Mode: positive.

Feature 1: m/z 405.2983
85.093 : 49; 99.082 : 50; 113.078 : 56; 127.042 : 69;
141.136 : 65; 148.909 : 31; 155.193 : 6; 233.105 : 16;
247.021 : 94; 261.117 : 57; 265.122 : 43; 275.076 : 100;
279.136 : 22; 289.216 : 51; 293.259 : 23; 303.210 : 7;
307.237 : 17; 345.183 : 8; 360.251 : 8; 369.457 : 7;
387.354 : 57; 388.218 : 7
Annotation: Best ion formula, uncertain: C25H41O4+. This scan alone may not settle the call. Some main peaks are unassigned, so the spectrum may be mixed. RT 1756 s.

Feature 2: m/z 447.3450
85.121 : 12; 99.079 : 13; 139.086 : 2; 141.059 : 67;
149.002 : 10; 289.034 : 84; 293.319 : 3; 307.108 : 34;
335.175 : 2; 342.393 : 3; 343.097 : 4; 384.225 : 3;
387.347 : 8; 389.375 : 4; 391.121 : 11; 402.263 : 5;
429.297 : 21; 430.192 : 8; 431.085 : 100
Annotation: Best ion formula, uncertain: C28H47O4+. This scan alone may not settle the call. Some main peaks are unassigned, so the spectrum may be mixed. RT 1760 s.

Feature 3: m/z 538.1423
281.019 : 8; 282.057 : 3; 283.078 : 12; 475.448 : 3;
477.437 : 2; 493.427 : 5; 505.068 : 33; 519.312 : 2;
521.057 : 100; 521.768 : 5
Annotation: Reads as siloxane background ion. This scan alone may not settle the call. RT 1766 s.

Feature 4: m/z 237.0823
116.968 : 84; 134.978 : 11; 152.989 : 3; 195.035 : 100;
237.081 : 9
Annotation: Reads as calcium adduct ion (CaC8H21O3S+). RT 1767 s.

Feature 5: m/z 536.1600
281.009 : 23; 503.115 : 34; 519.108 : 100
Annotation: Reads as siloxane background ion. This scan alone may not settle the call. RT 1776 s.

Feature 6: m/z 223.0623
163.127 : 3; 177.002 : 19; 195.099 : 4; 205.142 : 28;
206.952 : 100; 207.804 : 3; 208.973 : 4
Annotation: Reads as siloxane background ion. This scan alone may not settle the call. RT 1782 s.

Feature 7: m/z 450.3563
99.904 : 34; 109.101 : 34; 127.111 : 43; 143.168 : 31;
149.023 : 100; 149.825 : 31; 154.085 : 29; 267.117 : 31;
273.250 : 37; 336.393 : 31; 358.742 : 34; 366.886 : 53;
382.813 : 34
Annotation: Best ion formula, uncertain: C27H48NO4+. RT 1788 s.

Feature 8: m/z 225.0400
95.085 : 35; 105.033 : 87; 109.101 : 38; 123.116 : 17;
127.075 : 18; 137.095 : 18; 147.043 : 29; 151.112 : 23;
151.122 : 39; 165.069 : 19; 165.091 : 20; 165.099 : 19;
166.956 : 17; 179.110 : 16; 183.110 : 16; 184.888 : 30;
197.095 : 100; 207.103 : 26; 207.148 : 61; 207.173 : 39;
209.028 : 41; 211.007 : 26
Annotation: No confident match or formula. RT 1792 s.

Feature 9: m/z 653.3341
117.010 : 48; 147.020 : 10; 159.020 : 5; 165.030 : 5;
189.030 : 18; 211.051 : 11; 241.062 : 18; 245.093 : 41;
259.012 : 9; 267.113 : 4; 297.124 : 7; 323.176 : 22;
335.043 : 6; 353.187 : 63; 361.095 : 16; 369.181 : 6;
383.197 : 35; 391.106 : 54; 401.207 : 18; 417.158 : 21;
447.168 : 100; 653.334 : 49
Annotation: Best ion formula, uncertain: C34H55O8P2+. RT 1797 s.
Fragment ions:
- 147.020 C5H8O3P+
- 159.020 C6H8O3P+
- 165.030 C5H10O4P+
- 189.030 C7H10O4P+
- 211.051 C10H12O3P+
- 241.062 C11H14O4P+
- 245.093 C11H18O4P+
- 259.012 C6H13O7P2+
- 267.113 C14H20O3P+
- 297.124 C15H22O4P+
- 323.176 C18H28O3P+
- 335.043 C12H17O7P2+
- 353.187 C19H30O4P+
- 361.095 C15H23O6P2+
- 369.181 C19H30O5P+
- 383.197 C20H32O5P+
- 391.106 C16H25O7P2+
- 417.158 C19H31O6P2+
- 447.168 C20H33O7P2+
- 653.334 C34H55O8P2+ precursor

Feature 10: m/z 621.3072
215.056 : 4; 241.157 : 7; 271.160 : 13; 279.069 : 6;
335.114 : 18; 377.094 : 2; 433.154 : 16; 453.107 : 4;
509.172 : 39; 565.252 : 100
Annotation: Ion formula C33H51O7P2+; adduct and structure open. This scan alone may not settle the call. RT 1815 s.

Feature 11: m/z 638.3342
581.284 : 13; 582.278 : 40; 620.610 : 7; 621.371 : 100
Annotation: Best ion formula, uncertain: C33H54NO7P2+. This ion alone may not settle the call. Some main peaks are unassigned, so the spectrum may be mixed. RT 1817 s.

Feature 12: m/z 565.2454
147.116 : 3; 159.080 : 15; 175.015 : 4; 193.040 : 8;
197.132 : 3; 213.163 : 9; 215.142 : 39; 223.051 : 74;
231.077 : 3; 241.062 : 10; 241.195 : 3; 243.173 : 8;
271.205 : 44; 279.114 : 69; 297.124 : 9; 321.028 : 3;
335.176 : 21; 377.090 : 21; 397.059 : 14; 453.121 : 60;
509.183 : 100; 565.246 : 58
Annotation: Best ion formula, uncertain: C29H43O7P2+. RT 1823 s.
Fragment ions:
- 159.080 C11H11O+
- 213.163 C16H21+
- 215.142 C15H19O+
- 223.051 C11H12O3P+
- 241.062 C11H14O4P+
- 243.173 C17H23O+
- 271.205 C19H27O+
- 279.114 C15H20O3P+
- 297.124 C15H22O4P+
- 335.176 C19H28O3P+
- 377.090 C15H23O7P2+
- 397.059 C17H19O7P2+
- 453.121 C21H27O7P2+
- 509.183 C25H35O7P2+ loss of C4H8
- 565.246 C29H43O7P2+ precursor

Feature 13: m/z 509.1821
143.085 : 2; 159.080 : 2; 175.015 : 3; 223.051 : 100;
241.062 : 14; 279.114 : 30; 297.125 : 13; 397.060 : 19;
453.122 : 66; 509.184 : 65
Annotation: Reads as metal adduct ion. RT 1831 s.

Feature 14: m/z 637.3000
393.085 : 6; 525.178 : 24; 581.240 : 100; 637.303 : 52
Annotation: Mass differences fit C4H8 to 581.240. Ranked ion formulas (unconfirmed): C33H49O10S+ (score 0.46, explains 100%). RT 1836 s.

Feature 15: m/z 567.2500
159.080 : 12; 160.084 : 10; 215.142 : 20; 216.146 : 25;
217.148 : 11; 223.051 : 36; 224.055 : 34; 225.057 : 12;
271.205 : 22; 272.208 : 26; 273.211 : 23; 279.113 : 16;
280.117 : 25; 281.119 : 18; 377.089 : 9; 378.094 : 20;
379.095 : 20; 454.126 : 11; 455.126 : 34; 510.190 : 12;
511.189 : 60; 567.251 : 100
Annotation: Mass differences fit C4H8 to 511.189. RT 1837 s.

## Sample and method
Sample origin: Mus musculus
Instrument: LTQ Orbitrap Velos
Preparation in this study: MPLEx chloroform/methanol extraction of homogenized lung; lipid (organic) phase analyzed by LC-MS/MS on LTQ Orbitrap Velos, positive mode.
Run details: material: lung; treatment: mock infection (PBS); time: 4 days; method: lipidomics LC-MS/MS positive mode, LTQ Orbitrap Velos
Dataset: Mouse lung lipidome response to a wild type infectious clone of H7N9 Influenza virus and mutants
